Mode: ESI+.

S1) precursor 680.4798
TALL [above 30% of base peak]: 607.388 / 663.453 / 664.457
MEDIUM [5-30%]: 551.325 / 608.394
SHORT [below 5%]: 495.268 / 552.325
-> Likely Tris(2,4-di-tert-butylphenyl)phosphate, CC(C)(C)c1ccc(OP(=O)(Oc2ccc(C(C)(C)C)cc2C(C)(C)C)Oc2ccc(C(C)(C)C)cc2C(C)(C)C)c(C(C)(C)C)c1 (C42H63O4P, [M+NH4]+). Class: Organic phosphoric acids and derivatives. This scan alone may not settle the call. Retention time: 19.4 min.
Structure candidates for C42H63O4P [M+NH4]+, most likely first: Tris(2,4-di-tert-butylphenyl)phosphate, CC(C)(C)c1ccc(OP(=O)(Oc2ccc(C(C)(C)C)cc2C(C)(C)C)Oc2ccc(C(C)(C)C)cc2C(C)(C)C)c(C(C)(C)C)c1 (0.74); none of these (0.26)
Peaks: 551.325 C34H48O4P+ (C8H19N lost); 607.388 C38H56O4P+ (C4H11N lost); 663.453 C42H64O4P+ (NH3 lost)

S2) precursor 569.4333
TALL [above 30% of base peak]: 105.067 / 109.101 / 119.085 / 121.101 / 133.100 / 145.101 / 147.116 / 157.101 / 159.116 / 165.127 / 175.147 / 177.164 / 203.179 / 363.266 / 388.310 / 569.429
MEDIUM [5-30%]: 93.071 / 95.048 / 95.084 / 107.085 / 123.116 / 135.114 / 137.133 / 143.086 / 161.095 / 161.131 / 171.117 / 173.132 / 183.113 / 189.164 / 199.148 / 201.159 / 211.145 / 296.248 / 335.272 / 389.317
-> By mass alone: 173.132 C13H17+, 159.116 C12H15+, 157.101 C12H13+, 147.116 C11H15+, 145.101 C11H13+, 119.085 C9H11+, 109.101 C8H13+, 107.085 C8H11+. Retention time: 19.5 min.

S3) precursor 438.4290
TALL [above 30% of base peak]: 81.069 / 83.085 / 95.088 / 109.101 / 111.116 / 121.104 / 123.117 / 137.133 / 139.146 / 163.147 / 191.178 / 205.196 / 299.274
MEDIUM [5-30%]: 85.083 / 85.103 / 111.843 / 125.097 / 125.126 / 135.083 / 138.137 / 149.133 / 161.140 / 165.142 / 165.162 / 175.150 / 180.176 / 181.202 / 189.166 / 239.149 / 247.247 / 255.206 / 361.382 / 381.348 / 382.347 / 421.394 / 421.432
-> By mass alone: 109.101 C8H13+, 83.085 C6H11+, 81.069 C6H9+. Retention time: 19.4 min.

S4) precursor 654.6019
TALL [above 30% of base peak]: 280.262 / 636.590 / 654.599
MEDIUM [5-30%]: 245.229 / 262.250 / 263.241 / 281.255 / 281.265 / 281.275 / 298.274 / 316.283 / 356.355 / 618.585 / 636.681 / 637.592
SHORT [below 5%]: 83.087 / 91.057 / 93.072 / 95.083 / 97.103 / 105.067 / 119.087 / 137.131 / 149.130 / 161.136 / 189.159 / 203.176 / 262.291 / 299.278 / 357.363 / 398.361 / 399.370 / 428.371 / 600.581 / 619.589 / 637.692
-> C40H80NO5+; most likely C40H79NO5 as [M+H]+. No structure assigned. This scan alone may not settle the call. Retention time: 19.5 min.
Peaks: 137.131 C10H17+; 280.262 C18H34NO+; 298.274 C18H36NO2+; 316.283 C18H38NO3+; 428.371 C25H50NO4+; 636.590 C40H78NO4+ (H2O lost); 654.599 precursor

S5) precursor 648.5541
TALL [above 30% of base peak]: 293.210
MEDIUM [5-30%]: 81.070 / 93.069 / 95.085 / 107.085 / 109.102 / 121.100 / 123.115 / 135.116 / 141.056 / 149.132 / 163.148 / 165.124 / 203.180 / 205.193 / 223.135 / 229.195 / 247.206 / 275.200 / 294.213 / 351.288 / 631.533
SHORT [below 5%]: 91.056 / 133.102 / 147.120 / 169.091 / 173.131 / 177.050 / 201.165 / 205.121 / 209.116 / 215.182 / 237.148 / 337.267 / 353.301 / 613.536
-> Ion formula probably C40H74NO5+. Retention time: 19.4 min.
Peaks: 81.070 C6H9+; 93.069 C7H9+; 95.085 C7H11+; 107.085 C8H11+; 163.148 C12H19+; 209.116 C12H17O3+; 223.135 C16H17N+•; 229.195 C17H25+; 247.206 C17H27O+; 275.200 C18H27O2+; 293.210 C18H29O3+; 351.288 C22H39O3+

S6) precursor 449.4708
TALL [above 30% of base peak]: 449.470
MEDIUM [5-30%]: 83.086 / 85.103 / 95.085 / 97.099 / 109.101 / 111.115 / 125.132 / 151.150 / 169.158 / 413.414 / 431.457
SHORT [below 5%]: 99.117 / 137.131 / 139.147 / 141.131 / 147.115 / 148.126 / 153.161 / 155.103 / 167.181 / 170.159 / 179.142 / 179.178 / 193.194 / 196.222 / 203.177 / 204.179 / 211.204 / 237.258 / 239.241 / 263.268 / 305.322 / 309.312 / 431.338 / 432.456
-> Composition C31H61O+; not identified further. Another ion of the same compound would help confirm this. Retention time: 19.3 min.

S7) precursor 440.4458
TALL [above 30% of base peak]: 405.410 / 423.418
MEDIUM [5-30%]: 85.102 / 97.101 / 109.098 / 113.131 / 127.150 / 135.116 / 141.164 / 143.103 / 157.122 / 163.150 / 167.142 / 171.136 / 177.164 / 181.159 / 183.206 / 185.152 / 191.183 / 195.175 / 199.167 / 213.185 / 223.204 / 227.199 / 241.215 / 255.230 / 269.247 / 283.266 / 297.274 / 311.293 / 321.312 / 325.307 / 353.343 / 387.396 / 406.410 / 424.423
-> Composition C28H58NO2+; not identified further. Retention time: 19.2 min.

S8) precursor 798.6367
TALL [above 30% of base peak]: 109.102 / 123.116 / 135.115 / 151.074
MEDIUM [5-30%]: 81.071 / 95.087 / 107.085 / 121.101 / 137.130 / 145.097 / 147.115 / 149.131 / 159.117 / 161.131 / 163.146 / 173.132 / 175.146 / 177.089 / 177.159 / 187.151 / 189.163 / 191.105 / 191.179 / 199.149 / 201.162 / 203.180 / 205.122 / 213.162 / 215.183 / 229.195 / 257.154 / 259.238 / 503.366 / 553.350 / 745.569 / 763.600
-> Ion formula probably C53H84NO4+. Retention time: 19.6 min.
Peaks: 81.071 C6H9+; 107.085 C8H11+; 109.102 C8H13+; 151.074 C9H11O2+; 159.117 C12H15+; 173.132 C13H17+; 189.163 C14H21+; 191.105 C12H15O2+; 191.179 C14H23+; 199.149 C15H19+; 205.122 C13H17O2+; 213.162 C16H21+; 229.195 C17H25+; 257.154 C17H21O2+; 763.600 C53H79O3+ (H2O + NH3 lost)

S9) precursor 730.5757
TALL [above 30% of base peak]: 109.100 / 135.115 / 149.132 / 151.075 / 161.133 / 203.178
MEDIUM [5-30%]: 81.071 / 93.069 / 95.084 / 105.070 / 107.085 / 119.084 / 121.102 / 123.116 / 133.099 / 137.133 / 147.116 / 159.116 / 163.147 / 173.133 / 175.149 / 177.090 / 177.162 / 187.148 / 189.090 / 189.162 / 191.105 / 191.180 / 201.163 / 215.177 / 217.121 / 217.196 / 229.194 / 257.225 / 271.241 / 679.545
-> Ion formula probably C48H76NO4+. Retention time: 19.6 min.
Peaks: 93.069 C7H9+; 105.070 C8H9+; 107.085 C8H11+; 109.100 C8H13+; 137.133 C10H17+; 147.116 C11H15+; 151.075 C9H11O2+; 159.116 C12H15+; 163.147 C12H19+; 173.133 C13H17+; 177.090 C11H13O2+; 187.148 C14H19+; 189.090 C12H13O2+; 189.162 C14H21+; 191.105 C12H15O2+; 191.180 C14H23+; 201.163 C15H21+; 203.178 C15H23+; 217.121 C14H17O2+; 229.194 C17H25+; 257.225 C19H29+; 271.241 C20H31+

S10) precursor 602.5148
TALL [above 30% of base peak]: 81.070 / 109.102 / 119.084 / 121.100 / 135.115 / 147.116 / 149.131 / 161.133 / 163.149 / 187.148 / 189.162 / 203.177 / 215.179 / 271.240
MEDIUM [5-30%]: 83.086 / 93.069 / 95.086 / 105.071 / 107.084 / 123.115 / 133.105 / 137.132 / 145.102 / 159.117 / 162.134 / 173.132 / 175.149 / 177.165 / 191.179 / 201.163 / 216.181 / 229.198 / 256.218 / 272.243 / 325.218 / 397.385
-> By mass alone: 173.132 C13H17+, 159.117 C12H15+, 147.116 C11H15+, 137.132 C10H17+, 93.069 C7H9+, 83.086 C6H11+, 81.070 C6H9+. Formula candidates: C38H68NO4+ (35% of fragment height). Retention time: 19.5 min.

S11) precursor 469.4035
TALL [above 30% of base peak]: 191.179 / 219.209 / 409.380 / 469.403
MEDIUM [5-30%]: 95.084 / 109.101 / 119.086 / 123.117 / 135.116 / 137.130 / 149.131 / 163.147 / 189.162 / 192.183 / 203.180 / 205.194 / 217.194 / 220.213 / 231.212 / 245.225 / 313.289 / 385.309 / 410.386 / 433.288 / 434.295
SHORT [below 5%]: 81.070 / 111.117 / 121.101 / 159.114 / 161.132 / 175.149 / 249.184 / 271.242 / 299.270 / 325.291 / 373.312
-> C32H53O2+; most likely C32H52O2 as [M+H]+. No structure assigned. Class: Prenol lipids. Retention time: 19.6 min.
Structure candidates for C32H52O2 [M+H]+, most likely first: beta-amyrin acetate, CC(=O)OC1CCC2(C)C(CCC3(C)C2CC=C2C4CC(C)(C)CCC4(C)CCC23C)C1(C)C (0.07); CC(=O)OC1CCC2(C)C(CCC3(C)C2CC=C2C4C(C)C(C)CCC4(C)CCC23C)C1(C)C (0.07); none of these (0.86)
Peaks: 95.084 C7H11+; 109.101 C8H13+; 119.086 C9H11+; 163.147 C12H19+; 191.179 C14H23+; 205.194 C15H25+; 217.194 C16H25+; 245.225 C18H29+; 313.289 C23H37+ (C9H16O2 lost); 385.309 C26H41O2+ (C6H12 lost); 409.380 C30H49+ (C2H4O2 lost); 469.403 precursor

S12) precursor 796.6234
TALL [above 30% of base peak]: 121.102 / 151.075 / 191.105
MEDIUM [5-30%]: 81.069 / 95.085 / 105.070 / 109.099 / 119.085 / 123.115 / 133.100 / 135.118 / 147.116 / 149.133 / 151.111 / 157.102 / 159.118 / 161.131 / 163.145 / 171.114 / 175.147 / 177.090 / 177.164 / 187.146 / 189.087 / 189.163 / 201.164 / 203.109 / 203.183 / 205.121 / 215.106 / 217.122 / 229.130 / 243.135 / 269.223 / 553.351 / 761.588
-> Mass differences fit H2O + NH3 to 761.588. By mass alone: 151.111 C10H15O+, 147.116 C11H15+, 119.085 C9H11+, 105.070 C8H9+, 95.085 C7H11+, 81.069 C6H9+. Retention time: 19.6 min.

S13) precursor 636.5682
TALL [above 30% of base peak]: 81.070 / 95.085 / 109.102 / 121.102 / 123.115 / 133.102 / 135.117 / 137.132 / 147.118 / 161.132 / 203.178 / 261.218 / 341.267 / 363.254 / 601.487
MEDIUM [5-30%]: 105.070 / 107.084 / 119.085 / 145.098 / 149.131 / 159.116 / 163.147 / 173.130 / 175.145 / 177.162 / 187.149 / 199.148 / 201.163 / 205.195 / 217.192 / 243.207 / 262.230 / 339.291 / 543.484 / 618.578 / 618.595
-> Ion formula probably C43H74NO2+. This scan alone may not settle the call. Retention time: 19.4 min.

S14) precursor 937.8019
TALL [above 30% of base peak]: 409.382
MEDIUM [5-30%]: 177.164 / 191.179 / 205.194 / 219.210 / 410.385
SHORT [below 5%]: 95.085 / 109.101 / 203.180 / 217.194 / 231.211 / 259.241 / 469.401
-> Ion formula probably C64H105O4+. Retention time: 19.3 min.
Structure candidates for C32H52O2 [2M+H]+, most likely first: CC(=O)OC1CCC2(C)C(CCC3(C)C2CC=C2C4C(C)C(C)CCC4(C)CCC23C)C1(C)C (0.09); beta-amyrin acetate, CC(=O)OC1CCC2(C)C(CCC3(C)C2CC=C2C4CC(C)(C)CCC4(C)CCC23C)C1(C)C (0.06); none of these (0.85)
Peaks: 177.164 C13H21+; 191.179 C14H23+; 203.180 C15H23+; 205.194 C15H25+; 219.210 C16H27+; 409.382 C30H49+

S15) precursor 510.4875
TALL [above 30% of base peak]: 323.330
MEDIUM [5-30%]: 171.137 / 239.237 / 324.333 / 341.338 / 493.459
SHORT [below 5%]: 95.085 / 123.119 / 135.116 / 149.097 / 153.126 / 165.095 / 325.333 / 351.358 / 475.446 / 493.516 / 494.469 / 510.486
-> Ion formula probably C32H64NO3+. Retention time: 19.3 min.
Peaks: 171.137 C10H19O2+; 239.237 C16H31O+; 323.330 C22H43O+ (C10H21NO2 lost); 493.459 C32H61O3+ (NH3 lost); 510.486 precursor

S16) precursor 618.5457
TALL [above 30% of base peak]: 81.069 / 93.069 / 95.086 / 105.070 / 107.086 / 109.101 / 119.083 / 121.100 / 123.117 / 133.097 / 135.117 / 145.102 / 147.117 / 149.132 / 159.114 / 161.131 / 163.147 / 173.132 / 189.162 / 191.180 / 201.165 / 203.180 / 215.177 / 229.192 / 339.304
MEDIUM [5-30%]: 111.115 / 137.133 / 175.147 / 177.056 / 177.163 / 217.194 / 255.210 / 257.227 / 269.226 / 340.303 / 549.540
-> By mass alone: 173.132 C13H17+, 163.147 C12H19+, 147.117 C11H15+, 137.133 C10H17+, 109.101 C8H13+, 95.086 C7H11+, 93.069 C7H9+, 81.069 C6H9+. Retention time: 19.4 min.

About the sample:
Source: Euphorbia hirta
Mass spectrometer: Maxis II q-TOF
Preparation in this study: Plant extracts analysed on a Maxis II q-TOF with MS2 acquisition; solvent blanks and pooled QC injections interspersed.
Dataset: Various plant parts
Tags: Euphorbia, LC-MS
Repository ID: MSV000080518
